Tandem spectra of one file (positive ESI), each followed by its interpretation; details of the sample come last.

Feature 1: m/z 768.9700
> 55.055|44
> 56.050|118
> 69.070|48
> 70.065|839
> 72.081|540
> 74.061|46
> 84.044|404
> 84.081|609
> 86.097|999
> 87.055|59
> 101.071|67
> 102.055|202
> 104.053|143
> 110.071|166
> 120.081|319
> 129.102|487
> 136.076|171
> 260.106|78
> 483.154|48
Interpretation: By mass alone: 136.076 C8H10NO+, 120.081 C8H10N+, 110.071 C5H8N3+, 102.055 C4H8NO2+, 101.071 C4H9N2O+, 87.055 C3H7N2O+, 86.097 C5H12N+, 84.081 C5H10N+, 84.044 C4H6NO+, 72.081 C4H10N+, 70.065 C4H8N+. RT = 5.0 min

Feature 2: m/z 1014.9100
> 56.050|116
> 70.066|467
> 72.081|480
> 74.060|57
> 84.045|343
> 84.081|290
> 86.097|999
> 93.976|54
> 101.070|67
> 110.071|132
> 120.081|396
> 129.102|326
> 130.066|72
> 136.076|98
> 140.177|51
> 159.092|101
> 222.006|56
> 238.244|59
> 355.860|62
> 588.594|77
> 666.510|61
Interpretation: By mass alone: 159.092 C10H11N2+, 136.076 C8H10NO+, 130.066 C9H8N+, 129.102 C6H13N2O+, 120.081 C8H10N+, 110.071 C5H8N3+, 86.097 C5H12N+, 84.081 C5H10N+, 84.045 C4H6NO+, 74.060 C3H8NO+, 72.081 C4H10N+, 70.066 C4H8N+, 56.050 C3H6N+. RT = 5.1 min

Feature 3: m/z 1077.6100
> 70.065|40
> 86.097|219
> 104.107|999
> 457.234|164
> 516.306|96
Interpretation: By mass alone: 104.107 C5H14NO+, 86.097 C5H12N+. RT = 5.9 min

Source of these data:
Organism: Mus musculus
Acquired on: Q Exactive
Extract: methanol-water (1:1)
Material: colon
Method: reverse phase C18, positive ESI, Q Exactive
Study: ABX 3D Mouse Plates 1-16
